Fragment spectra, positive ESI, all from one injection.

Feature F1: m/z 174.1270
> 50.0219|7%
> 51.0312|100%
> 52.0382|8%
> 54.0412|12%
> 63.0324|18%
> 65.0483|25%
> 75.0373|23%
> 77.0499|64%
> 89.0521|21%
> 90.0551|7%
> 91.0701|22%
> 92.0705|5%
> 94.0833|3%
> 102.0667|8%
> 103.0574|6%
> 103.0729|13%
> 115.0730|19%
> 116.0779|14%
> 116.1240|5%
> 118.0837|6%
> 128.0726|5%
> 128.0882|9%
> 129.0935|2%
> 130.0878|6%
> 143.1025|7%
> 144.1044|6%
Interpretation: Ion formula C12H16N+; adduct and structure open. This scan alone may not settle the call. Some main peaks are unassigned, so the spectrum may be mixed. Observed at 2.5 min.

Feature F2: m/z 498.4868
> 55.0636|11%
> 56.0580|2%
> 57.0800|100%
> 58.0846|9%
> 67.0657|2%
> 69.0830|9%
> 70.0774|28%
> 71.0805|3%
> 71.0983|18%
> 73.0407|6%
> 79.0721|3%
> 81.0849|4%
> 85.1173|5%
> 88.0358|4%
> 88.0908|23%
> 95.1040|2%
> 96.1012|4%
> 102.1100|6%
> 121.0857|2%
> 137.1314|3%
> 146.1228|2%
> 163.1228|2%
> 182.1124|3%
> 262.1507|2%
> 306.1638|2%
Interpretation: Ion formula C31H64NO3+; adduct and structure open. This scan alone may not settle the call. Some main peaks are unassigned, so the spectrum may be mixed. Observed at 2.6 min.

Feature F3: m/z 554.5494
> 55.0158|3%
> 55.0538|15% = C4H7+
> 57.0691|100% = C4H9+
> 58.0705|11%
> 65.0383|7% = C5H5+
> 67.0537|2%
> 70.0641|44%
> 71.0846|36% = C5H11+
> 72.0841|6%
> 73.0306|3%
> 73.0616|4%
> 78.9554|4%
> 81.0701|2%
> 82.0725|3%
> 83.0842|6% = C6H11+
> 85.0993|6% = C6H13+
> 87.0400|5%
> 88.0749|50%
> 89.0760|4%
> 95.0850|3%
> 97.0979|7%
> 99.0980|3%
> 102.0889|8%
> 105.0670|2%
> 107.0856|4%
> 111.1162|3%
> 123.1164|3%
> 268.2493|2%
> 283.2634|2%
> 297.1235|3%
> 311.2906|4% = C20H39O2+
> 341.2008|4%
> 342.2813|3%
> 392.1459|3%
> 522.4835|3%
> 552.9424|4%
Interpretation: Best ion formula, uncertain: C35H72NO3+. Observed at 2.7 min.

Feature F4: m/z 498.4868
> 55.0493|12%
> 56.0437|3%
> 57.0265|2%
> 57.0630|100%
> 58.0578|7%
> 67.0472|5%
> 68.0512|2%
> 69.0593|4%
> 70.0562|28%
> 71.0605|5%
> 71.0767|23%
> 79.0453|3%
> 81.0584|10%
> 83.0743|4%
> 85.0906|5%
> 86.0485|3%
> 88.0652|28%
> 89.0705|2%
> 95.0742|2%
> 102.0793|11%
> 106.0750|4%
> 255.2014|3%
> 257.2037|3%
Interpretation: Ion formula C31H64NO3+; adduct and structure open. This scan alone may not settle the call. Some main peaks are unassigned, so the spectrum may be mixed. Observed at 2.7 min.

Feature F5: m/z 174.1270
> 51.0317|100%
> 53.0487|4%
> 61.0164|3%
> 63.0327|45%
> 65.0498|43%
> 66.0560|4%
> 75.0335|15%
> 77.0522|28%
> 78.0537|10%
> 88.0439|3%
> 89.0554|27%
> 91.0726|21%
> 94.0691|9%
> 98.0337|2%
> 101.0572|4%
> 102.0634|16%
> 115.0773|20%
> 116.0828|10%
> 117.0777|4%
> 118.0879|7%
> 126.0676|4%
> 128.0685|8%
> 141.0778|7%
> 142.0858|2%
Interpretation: Ion formula C12H16N+; adduct and structure open. This scan alone may not settle the call. Some main peaks are unassigned, so the spectrum may be mixed. Observed at 2.6 min.

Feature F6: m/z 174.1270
> 51.0223|100% = C4H3+
> 52.0247|4%
> 53.0358|6%
> 54.0319|11%
> 62.0130|4%
> 63.0227|13% = C5H3+
> 64.0246|15%
> 65.0372|31% = C5H5+
> 66.0425|5%
> 74.0142|5%
> 76.0314|3%
> 77.0373|58% = C6H5+
> 78.0372|6%
> 89.0364|28%
> 90.0441|18%
> 91.0521|16%
> 92.0547|6%
> 101.0353|8%
> 102.0439|12%
> 103.0530|8% = C8H7+
> 115.0515|48%
> 116.0560|12%
> 117.0586|3%
> 118.0633|3%
> 126.0428|8%
> 127.0560|3%
> 132.0001|4%
> 142.0522|3%
> 144.0839|3%
> 157.0801|5%
> 168.1776|2%
Interpretation: Ion formula C12H16N+; adduct and structure open. This scan alone may not settle the call. Observed at 2.5 min.

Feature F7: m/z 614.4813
> 55.0558|4%
> 57.0296|10%
> 57.0687|12% = C4H9+
> 58.0733|3%
> 59.0479|9% = C3H7O+
> 69.0319|3%
> 71.0843|10% = C5H11+
> 73.0272|5% = C3H5O2+
> 87.0413|12%
> 88.0222|5%
> 89.0583|100% = C4H9O2+
> 90.0622|23%
> 105.0706|3%
> 109.0971|5%
> 110.9615|7%
> 116.0544|2%
> 120.0483|2%
> 133.0891|5%
> 147.0743|3%
> 148.0717|6%
> 154.0610|3%
> 156.0477|6%
> 158.0536|7%
> 165.1248|2%
> 173.0751|4%
> 217.9815|2%
> 223.2129|3%
> 259.1259|3%
> 301.8882|3%
> 322.0920|3%
> 348.0113|2%
> 365.1495|2%
> 410.1164|3%
> 467.3623|4%
> 572.1255|3%
Interpretation: Best ion formula, uncertain: C31H68NO10+. Observed at 2.7 min.
Candidates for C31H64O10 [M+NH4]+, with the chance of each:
  CCCCCCCCCCCCCOCCOCCOCCOCCOCCOCCOCCOCCOCCO: 20%
  other: 80%

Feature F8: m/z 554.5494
> 55.0533|11% = C4H7+
> 56.0505|3%
> 57.0322|3%
> 57.0688|100% = C4H9+
> 58.0745|5%
> 69.0705|12% = C5H9+
> 70.0645|39%
> 70.9970|2%
> 71.0852|39% = C5H11+
> 73.0264|10%
> 81.0674|8%
> 83.0840|6% = C6H11+
> 85.0613|4%
> 85.0998|13% = C6H13+
> 87.0421|3%
> 88.0750|54%
> 89.0795|5%
> 95.0850|2%
> 97.1009|3%
> 102.0890|12%
> 103.0852|3%
> 149.0274|3%
> 196.1103|3%
> 222.0719|3%
> 283.2627|2%
> 311.3054|5%
> 376.2617|4%
> 389.9375|2%
Interpretation: Best ion formula, uncertain: C35H72NO3+. Observed at 2.5 min.

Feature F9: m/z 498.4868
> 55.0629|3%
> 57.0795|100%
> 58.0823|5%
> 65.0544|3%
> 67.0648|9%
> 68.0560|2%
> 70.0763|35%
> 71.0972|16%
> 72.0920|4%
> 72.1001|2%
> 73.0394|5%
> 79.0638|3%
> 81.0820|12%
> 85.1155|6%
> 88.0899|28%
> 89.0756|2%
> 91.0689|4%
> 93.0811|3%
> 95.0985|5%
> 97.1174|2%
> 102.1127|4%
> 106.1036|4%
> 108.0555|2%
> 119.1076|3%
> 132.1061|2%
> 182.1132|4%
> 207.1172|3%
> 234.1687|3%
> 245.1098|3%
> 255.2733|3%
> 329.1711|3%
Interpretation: Ion formula C31H64NO3+; adduct and structure open. This scan alone may not settle the call. Some main peaks are unassigned, so the spectrum may be mixed. Observed at 2.6 min.

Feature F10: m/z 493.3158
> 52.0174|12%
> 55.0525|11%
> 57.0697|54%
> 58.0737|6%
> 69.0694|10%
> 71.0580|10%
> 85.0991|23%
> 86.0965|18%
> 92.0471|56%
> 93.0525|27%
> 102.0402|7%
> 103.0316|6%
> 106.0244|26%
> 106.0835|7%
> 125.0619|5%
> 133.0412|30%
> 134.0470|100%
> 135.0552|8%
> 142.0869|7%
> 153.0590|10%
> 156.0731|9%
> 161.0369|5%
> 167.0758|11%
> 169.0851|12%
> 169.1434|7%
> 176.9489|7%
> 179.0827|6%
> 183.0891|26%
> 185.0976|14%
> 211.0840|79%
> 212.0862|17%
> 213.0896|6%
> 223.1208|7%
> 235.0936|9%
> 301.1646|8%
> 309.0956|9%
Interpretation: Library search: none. No formula scored well. By mass alone: 86.0965 C5H12N+, 69.0694 C5H9+, 57.0697 C4H9+, 55.0525 C4H7+, 52.0174 C3H2N+. Observed at 2.6 min.

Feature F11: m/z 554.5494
> 55.0529|10% = C4H7+
> 57.0689|100% = C4H9+
> 58.0726|11%
> 67.0530|3%
> 68.0476|2%
> 69.0714|4%
> 70.0646|47%
> 71.0693|3%
> 71.0846|20% = C5H11+
> 73.0259|2%
> 73.0607|3%
> 74.0307|2%
> 80.0463|3%
> 81.0679|4%
> 82.0756|3%
> 83.0824|5%
> 85.1008|10% = C6H13+
> 88.0741|43%
> 89.0755|2%
> 102.0887|5%
> 106.0854|6%
> 201.0949|3%
> 282.2880|2%
> 312.2886|3%
> 352.1788|4%
> 400.8640|3%
> 530.5942|2%
Interpretation: Best ion formula, uncertain: C35H72NO3+. Observed at 2.6 min.

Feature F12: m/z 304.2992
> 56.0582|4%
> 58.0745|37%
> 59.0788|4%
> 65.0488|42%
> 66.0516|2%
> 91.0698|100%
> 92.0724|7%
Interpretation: Ion formula C21H38N+; adduct and structure open. Some main peaks are unassigned, so the spectrum may be mixed. Observed at 2.6 min.

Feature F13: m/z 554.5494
> 55.0519|9%
> 57.0694|100% = C4H9+
> 67.0539|9% = C5H7+
> 69.0681|12% = C5H9+
> 70.0645|23%
> 71.0849|16% = C5H11+
> 72.0856|4%
> 73.0295|5% = C3H5O2+
> 81.0700|3%
> 83.0849|9% = C6H11+
> 85.1015|7% = C6H13+
> 86.1061|3%
> 88.0751|25%
> 91.0522|4%
> 95.0830|9%
> 97.0990|2%
> 102.0929|5%
> 106.0835|5%
> 179.0613|2%
> 185.0610|2%
> 259.1169|3%
> 303.0834|3%
> 311.2903|2%
> 313.1612|2%
> 365.6527|4%
> 479.0464|3%
Interpretation: Best ion formula, uncertain: C35H72NO3+. Observed at 2.7 min.

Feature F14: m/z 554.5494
> 55.0549|7% = C4H7+
> 57.0694|100% = C4H9+
> 58.0741|2%
> 67.0538|4% = C5H7+
> 69.0679|9%
> 70.0648|36%
> 71.0848|22% = C5H11+
> 72.0905|5%
> 73.0284|6% = C3H5O2+
> 81.0723|7%
> 85.0995|8% = C6H13+
> 86.1053|2%
> 88.0751|45%
> 89.0788|4%
> 95.0850|11% = C7H11+
> 102.0906|10%
> 106.0841|7%
> 109.0977|5%
> 113.0584|3%
> 128.1093|3%
> 198.1294|2%
> 295.3399|3%
> 311.2920|4%
> 533.0493|3%
> 534.4327|5%
Interpretation: Best ion formula, uncertain: C35H72NO3+. Observed at 2.7 min.

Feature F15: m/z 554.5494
> 55.0527|9% = C4H7+
> 57.0698|100% = C4H9+
> 58.0717|3%
> 69.0687|4%
> 70.0642|32%
> 71.0845|23% = C5H11+
> 73.0261|8%
> 83.0844|4% = C6H11+
> 85.1026|4%
> 88.0745|48%
> 95.0841|3%
> 96.0868|3%
> 97.0967|2%
> 106.0838|5%
> 109.0970|3%
> 168.0886|2%
> 213.9883|3%
> 311.2876|7%
Interpretation: Best ion formula, uncertain: C35H72NO3+. Observed at 2.6 min.

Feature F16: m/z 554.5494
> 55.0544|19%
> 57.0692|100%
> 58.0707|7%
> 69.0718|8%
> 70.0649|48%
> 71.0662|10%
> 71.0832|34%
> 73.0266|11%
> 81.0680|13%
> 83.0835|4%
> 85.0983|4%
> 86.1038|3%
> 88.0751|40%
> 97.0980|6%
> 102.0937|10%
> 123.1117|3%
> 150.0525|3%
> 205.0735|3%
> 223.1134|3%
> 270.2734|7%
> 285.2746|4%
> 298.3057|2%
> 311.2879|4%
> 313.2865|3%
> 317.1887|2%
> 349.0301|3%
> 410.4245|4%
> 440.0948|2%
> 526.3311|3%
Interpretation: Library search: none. Candidate ion formulas, none certain: C35H72NO3+, score 0.75. Top candidate: [M+H]+ of C35H71NO3. Assuming C35H72NO3+: fragment formulas: 88.0751 C4H10NO+, 81.0680 C6H9+, 73.0266 C3H5O2+, 70.0649 C4H8N+, 57.0692 C4H9+, 55.0544 C4H7+. Observed at 2.7 min.

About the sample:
Sample origin: Antarctic bacteria
Mass spectrometer: Agilent QTOF
This injection: medium: M2; treatment: lipopolysaccharide (LPS)
Dataset: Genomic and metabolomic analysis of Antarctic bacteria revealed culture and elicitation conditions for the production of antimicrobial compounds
